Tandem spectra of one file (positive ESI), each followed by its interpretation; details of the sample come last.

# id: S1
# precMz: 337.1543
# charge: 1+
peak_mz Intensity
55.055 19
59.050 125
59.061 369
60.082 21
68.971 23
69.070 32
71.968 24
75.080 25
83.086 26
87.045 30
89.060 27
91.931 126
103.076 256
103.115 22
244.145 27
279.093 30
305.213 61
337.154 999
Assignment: Composition C16H27NaO4P+; not identified further. This ion alone may not settle the call. It comes off at 3.0 min.

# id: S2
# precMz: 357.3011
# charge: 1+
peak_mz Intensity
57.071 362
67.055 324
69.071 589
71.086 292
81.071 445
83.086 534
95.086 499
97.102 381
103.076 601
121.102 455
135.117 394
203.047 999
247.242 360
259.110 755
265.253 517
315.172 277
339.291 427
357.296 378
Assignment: Composition C21H41O4+; not identified further. Class: Glycerolipids. Confidence 1.00. It comes off at 3.0 min.
Peak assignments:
  m/z 57.071 C4H9+
  m/z 67.055 C5H7+
  m/z 69.071 C5H9+
  m/z 71.086 C5H11+
  m/z 81.071 C6H9+
  m/z 83.086 C6H11+
  m/z 95.086 C7H11+
  m/z 97.102 C7H13+
  m/z 103.076 C5H11O2+
  m/z 121.102 C9H13+
  m/z 135.117 C10H15+
  m/z 247.242 C18H31+ (C3H10O4 lost)
  m/z 265.253 C18H33O+ (C3H8O3 lost)
  m/z 339.291 C21H39O3+ (H2O lost)

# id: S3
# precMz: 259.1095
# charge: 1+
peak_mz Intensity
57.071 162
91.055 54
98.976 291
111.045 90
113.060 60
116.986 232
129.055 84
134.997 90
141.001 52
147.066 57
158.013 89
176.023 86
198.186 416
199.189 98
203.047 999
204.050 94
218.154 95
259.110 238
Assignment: Tentatively (4-tert-butylphenyl) dimethyl phosphate, COP(=O)(OC)Oc1ccc(C(C)(C)C)cc1 (C12H19O4P, [M+H]+). Confidence 0.62. It comes off at 3.0 min.
Possible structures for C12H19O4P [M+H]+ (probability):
  (4-tert-butylphenyl) dimethyl phosphate, COP(=O)(OC)Oc1ccc(C(C)(C)C)cc1: 62%
  not listed: 38%
Peak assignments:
  m/z 57.071 C4H9+
  m/z 91.055 C7H7+ (C5H13O4P lost)
  m/z 203.047 C8H12O4P+ (C4H8 lost)
  m/z 259.110 C12H20O4P+ precursor

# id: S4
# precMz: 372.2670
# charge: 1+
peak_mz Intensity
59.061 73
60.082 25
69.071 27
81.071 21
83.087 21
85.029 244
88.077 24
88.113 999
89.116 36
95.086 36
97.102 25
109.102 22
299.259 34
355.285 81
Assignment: Low-mass fragments fit 88.113 C5H14N+, 85.029 C4H5O2+, 59.061 C2H7N2+. It comes off at 2.9 min.

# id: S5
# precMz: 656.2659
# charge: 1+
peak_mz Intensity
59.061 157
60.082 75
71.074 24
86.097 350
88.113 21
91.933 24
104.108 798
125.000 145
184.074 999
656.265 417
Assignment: Low-mass fragments fit 104.108 C5H14NO+, 86.097 C5H12N+, 60.082 C3H10N+, 59.061 C2H7N2+. It comes off at 3.0 min.

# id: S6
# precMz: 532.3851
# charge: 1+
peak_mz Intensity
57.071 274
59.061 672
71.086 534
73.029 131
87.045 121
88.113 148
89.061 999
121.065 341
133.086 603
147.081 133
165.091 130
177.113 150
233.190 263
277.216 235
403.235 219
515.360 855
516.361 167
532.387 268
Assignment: [M+NH4]+ of C28H50O8, probably CC(C)(C)CC(C)(C)c1ccc(OCCOCCOCCOCCOCCOCCOCCO)cc1. Class: Benzene and substituted derivatives. Confidence 0.71. It comes off at 3.0 min.
Possible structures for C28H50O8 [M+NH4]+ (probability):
  CC(C)(C)CC(C)(C)c1ccc(OCCOCCOCCOCCOCCOCCOCCO)cc1: 71%
  CCCCCCCCc1ccc(OCCOCCOCCOCCOCCOCCOCCO)cc1: 6%
  not listed: 23%
Peak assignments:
  m/z 57.071 C4H9+
  m/z 71.086 C5H11+
  m/z 73.029 C3H5O2+
  m/z 87.045 C4H7O2+
  m/z 121.065 C8H9O+
  m/z 147.081 C10H11O+
  m/z 165.091 C10H13O2+
  m/z 233.190 C16H25O+
  m/z 277.216 C18H29O2+
  m/z 403.235 C20H35O8+ (C8H19N lost)
  m/z 515.360 C28H51O8+ (NH3 lost)
  m/z 532.387 C28H54NO8+ precursor

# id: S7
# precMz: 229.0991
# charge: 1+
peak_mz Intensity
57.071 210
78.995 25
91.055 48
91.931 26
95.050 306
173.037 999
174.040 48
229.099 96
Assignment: Ion C11H18O3P+, likely [M+H]+ of C11H17O3P; structure open. Class: Benzene and substituted derivatives. Confidence 0.85. It comes off at 2.9 min.
Possible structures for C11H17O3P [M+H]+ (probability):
  (4-tert-butylphenoxy)-methylphosphinic acid, CC(C)(C)c1ccc(OP(C)(=O)O)cc1: 10%
  [butoxy(methyl)phosphoryl]oxybenzene, CCCCOP(C)(=O)Oc1ccccc1: 5%
  not listed: 85%
Peak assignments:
  m/z 57.071 C4H9+ (C7H9O3P lost)
  m/z 91.055 C7H7+ (C4H11O3P lost)
  m/z 173.037 C7H10O3P+ (C4H8 lost)
  m/z 229.099 C11H18O3P+ precursor

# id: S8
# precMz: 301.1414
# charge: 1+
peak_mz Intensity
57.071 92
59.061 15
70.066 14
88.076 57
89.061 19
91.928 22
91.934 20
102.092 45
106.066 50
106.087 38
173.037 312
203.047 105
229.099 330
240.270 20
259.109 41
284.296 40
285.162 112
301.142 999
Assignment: Low-mass fragments fit 106.087 C4H12NO2+, 106.066 C7H8N+, 89.061 C4H9O2+, 88.076 C4H10NO+, 57.071 C4H9+. It comes off at 3.0 min.

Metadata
Source: Homo sapiens
Mass spectrometer: Q-Exactive
Study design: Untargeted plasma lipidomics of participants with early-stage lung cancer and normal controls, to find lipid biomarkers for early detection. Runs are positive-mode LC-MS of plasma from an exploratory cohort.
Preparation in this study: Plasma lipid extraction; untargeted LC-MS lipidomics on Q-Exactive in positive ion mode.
Material: plasma
Clinical group: normal control
Method: positive mode LC-MS, Q-Exactive
Project: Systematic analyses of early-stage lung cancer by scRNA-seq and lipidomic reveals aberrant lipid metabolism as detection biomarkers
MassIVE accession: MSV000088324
